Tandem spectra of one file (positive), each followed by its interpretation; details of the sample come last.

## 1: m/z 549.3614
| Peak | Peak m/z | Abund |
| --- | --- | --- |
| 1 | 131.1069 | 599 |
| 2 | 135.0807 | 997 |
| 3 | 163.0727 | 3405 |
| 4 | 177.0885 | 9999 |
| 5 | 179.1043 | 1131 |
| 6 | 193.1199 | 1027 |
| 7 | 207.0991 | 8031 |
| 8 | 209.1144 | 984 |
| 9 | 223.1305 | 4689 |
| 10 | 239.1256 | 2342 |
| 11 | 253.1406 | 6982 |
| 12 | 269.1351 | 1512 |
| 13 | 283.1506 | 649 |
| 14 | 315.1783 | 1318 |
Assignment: Small ions: 135.0807 C9H11O+, 131.1069 C7H15O2+. It comes off at 7.6 min.

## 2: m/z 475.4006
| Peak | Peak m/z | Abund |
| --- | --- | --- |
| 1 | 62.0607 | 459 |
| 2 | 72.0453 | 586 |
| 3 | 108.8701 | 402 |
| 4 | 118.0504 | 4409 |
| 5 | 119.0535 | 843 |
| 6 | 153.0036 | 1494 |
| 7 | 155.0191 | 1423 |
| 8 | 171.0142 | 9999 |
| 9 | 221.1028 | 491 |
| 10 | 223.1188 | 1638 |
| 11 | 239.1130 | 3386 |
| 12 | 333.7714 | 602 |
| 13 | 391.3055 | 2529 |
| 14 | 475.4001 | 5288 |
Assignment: Small ions: 118.0504 C4H8NO3+, 72.0453 C3H6NO+. It comes off at 7.6 min.

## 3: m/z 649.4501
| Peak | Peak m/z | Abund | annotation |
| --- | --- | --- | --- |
| 1 | 59.0500 | 329 |  |
| 2 | 89.0605 | 232 |  |
| 3 | 131.1072 | 351 |  |
| 4 | 177.0885 | 9999 |  |
| 5 | 193.1199 | 3752 |  |
| 6 | 207.0992 | 6069 |  |
| 7 | 223.1304 | 9379 |  |
| 8 | 253.1409 | 5488 |  |
| 9 | 269.1721 | 352 |  |
| 10 | 283.1503 | 247 |  |
| 11 | 299.1835 | 666 | C14H28NaO5+ |
| 12 | 369.2241 | 793 |  |
| 13 | 589.3106 | 232 |  |
Assignment: Best ion formula, uncertain: C32H66NaO11+. This ion alone may not settle the call. Confidence 0.63. It comes off at 7.6 min.

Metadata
Species: Harpagophytum procumbens
Mass spectrometer: Orbitrap Fusion
Run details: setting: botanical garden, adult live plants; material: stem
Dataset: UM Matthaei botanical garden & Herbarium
